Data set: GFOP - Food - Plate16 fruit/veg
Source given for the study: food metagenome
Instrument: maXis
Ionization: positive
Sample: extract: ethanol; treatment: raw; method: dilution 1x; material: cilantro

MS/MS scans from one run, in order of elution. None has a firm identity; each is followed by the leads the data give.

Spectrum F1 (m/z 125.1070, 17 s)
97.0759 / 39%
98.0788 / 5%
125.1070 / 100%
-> Composition C7H13N2+; not identified further. (p = 0.99).
Assigned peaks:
125.1070 C7H13N2+ (precursor)
97.0759 C5H9N2+

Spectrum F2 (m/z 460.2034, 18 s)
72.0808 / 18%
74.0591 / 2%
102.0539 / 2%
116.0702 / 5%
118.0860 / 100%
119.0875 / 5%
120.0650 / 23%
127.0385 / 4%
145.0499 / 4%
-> By mass alone: 120.0650 C4H10NO3+, 118.0860 C5H12NO2+, 116.0702 C5H10NO2+, 72.0808 C4H10N+. Formula: undetermined. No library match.

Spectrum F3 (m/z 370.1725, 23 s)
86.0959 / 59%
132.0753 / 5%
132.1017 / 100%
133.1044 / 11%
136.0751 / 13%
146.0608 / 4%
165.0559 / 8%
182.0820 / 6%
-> By mass alone: 132.1017 C6H14NO2+, 86.0959 C5H12N+. Commonly read as 86.0959 (leucine or isoleucine immonium), though other structures fit. Formula: undetermined. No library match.

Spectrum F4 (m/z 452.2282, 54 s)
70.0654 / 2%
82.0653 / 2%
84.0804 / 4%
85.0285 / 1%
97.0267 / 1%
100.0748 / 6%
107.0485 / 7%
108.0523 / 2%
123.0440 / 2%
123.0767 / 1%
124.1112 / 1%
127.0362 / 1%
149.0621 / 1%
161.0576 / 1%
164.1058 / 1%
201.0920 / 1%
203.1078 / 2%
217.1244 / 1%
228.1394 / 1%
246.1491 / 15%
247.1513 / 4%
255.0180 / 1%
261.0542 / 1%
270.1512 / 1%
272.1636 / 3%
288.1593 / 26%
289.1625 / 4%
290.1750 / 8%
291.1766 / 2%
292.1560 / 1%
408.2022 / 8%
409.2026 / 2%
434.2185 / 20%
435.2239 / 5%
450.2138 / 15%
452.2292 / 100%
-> Likely formula C23H33NO8 ([M+H]+, ion C23H34NO8+). (p = 0.71).
Assigned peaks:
452.2292 C23H34NO8+ (precursor)
408.2022 C21H30NO7+
290.1750 C17H24NO3+
288.1593 C17H22NO3+
272.1636 C17H22NO2+
246.1491 C15H20NO2+
123.0440 C7H7O2+
107.0485 C7H7O+
100.0748 C5H10NO+
85.0285 C4H5O2+
84.0804 C5H10N+
82.0653 C5H8N+
70.0654 C4H8N+

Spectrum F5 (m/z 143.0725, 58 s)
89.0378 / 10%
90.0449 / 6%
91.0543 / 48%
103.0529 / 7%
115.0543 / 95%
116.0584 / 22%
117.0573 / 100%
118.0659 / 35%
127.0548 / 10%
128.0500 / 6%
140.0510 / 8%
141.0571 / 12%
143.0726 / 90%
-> By mass alone: 115.0543 C9H7+, 91.0543 C7H7+, 89.0378 C7H5+. Commonly read as 91.0543 (benzyl or tropylium), though other structures fit. Formula: undetermined. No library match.

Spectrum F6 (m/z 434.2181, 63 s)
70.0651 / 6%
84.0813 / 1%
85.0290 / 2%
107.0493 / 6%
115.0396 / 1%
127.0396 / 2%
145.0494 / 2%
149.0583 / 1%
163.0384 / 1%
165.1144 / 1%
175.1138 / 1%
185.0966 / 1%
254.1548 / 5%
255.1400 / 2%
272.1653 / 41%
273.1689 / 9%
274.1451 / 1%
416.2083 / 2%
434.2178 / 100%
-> Losses from the precursor: C6H10O5 to 272.1653, C6H12O6 to 254.1548. By mass alone: 107.0493 C7H7O+, 70.0651 C4H8N+. Formula: undetermined. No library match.

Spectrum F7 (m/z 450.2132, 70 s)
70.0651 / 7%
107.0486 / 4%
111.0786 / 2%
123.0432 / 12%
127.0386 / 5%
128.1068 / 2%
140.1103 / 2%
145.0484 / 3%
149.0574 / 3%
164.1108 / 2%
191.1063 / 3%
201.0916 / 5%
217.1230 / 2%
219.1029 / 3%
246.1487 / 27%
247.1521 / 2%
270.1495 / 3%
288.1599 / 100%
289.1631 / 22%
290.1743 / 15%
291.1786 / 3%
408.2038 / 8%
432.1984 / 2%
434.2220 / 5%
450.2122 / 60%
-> Likely formula C23H31NO8 ([M+H]+, ion C23H32NO8+). (p = 0.83).
Assigned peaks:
450.2122 C23H32NO8+ (precursor)
290.1743 C17H24NO3+
288.1599 C17H22NO3+
246.1487 C15H20NO2+
127.0386 C6H7O3+
123.0432 C7H7O2+
107.0486 C7H7O+
70.0651 C4H8N+

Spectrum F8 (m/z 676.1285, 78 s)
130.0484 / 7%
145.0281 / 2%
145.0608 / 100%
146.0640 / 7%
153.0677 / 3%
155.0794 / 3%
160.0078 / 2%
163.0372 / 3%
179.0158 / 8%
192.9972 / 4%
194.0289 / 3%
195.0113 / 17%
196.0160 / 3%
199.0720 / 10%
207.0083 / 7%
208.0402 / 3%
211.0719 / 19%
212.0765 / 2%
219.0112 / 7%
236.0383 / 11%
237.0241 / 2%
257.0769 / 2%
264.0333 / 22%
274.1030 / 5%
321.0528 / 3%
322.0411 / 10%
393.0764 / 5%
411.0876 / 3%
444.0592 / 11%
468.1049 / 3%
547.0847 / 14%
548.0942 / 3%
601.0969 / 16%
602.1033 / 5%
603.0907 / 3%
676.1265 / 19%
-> Losses from the precursor: C5H7NO3 to 547.0847. By mass alone: 145.0608 C5H9N2O3+. Formula: undetermined. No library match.

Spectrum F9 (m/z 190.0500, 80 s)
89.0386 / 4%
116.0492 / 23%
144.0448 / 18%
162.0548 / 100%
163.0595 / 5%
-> [M+H]+ of C10H7NO3, probably Kynurenic acid, O=C(O)c1cc(=O)c2ccccc2[nH]1. Likely class: Quinolines and derivatives. (p = 0.80).
Structure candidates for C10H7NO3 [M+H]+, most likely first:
Kynurenic acid, O=C(O)c1cc(=O)c2ccccc2[nH]1 0.80
8-hydroxy-2-quinolinecarboxylic acid, O=C(O)c1ccc2cccc(O)c2n1 0.05
none of these 0.15
Assigned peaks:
162.0548 C9H8NO2+
144.0448 C9H6NO+
116.0492 C8H6N+
89.0386 C7H5+

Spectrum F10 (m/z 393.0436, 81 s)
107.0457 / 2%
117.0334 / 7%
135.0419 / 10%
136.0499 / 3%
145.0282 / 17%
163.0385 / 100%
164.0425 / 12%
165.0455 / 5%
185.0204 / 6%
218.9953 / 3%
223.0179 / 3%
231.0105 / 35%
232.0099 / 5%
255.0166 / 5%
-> [M+Na]+ of C15H14O11; best candidate, uncertain: 2-O-Caffeoylhydroxycitric acid, O=C(O)CC(O)(C(=O)O)C(OC(=O)C=Cc1ccc(O)c(O)c1)C(=O)O. (p = 0.55).
Structure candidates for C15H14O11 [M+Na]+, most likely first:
2-O-Caffeoylhydroxycitric acid, O=C(O)CC(O)(C(=O)O)C(OC(=O)C=Cc1ccc(O)c(O)c1)C(=O)O 0.55
none of these 0.45
Assigned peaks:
231.0105 C6H8NaO8+
185.0204 C9H6NaO3+
163.0385 C9H7O3+
145.0282 C9H5O2+
135.0419 C6H8NaO2+
117.0334 C8H5O+

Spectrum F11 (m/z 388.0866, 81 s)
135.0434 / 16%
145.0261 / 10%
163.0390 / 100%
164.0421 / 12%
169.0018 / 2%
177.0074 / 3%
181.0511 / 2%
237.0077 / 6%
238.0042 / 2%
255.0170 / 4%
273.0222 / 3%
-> Likely formula C15H14O11 ([M+NH4]+, ion C15H18NO11+). Another ion of the same compound would help confirm this. (p = 0.81).
Assigned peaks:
163.0390 C9H7O3+
135.0434 C8H7O2+

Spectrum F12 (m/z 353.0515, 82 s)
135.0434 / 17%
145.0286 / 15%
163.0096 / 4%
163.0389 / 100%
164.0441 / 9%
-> Tentative composition C15H13O10+. (p = 0.77).
Assigned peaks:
163.0389 C9H7O3+
145.0286 C9H5O2+
135.0434 C8H7O2+

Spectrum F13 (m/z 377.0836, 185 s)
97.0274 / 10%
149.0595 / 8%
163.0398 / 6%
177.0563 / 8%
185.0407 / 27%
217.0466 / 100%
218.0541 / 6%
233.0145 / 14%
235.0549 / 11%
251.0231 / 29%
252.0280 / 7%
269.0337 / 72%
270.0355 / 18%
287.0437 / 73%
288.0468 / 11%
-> Tentative composition C16H18NaO9+. Another ion of the same compound would help confirm this. Some main peaks are unassigned, so the spectrum may be mixed.

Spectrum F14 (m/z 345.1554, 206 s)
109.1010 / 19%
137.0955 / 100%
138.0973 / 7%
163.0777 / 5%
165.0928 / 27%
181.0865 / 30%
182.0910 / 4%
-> Tentative composition C16H25O8+. Another ion of the same compound would help confirm this. (p = 0.81).
Assigned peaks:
137.0955 C9H13O+
109.1010 C8H13+

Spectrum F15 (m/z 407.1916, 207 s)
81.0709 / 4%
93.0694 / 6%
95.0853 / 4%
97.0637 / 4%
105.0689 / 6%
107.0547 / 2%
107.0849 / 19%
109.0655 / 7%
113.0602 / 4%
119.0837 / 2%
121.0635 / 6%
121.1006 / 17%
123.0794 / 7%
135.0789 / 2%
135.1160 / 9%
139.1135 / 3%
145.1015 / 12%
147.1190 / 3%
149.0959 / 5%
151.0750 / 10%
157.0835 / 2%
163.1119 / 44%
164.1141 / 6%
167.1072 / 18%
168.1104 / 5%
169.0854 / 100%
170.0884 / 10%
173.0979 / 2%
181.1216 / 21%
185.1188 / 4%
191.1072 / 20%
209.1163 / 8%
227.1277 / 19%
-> Likely formula C18H30O10 ([M+H]+, ion C18H31O10+). (p = 0.77).
Assigned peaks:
227.1277 C12H19O4+
209.1163 C12H17O3+
181.1216 C11H17O2+
169.0854 C9H13O3+
167.1072 C10H15O2+
163.1119 C11H15O+
151.0750 C9H11O2+
149.0959 C10H13O+
145.1015 C11H13+
135.1160 C10H15+
123.0794 C8H11O+
121.1006 C9H13+
121.0635 C8H9O+
109.0655 C7H9O+
107.0849 C8H11+
105.0689 C8H9+
95.0853 C7H11+
93.0694 C7H9+
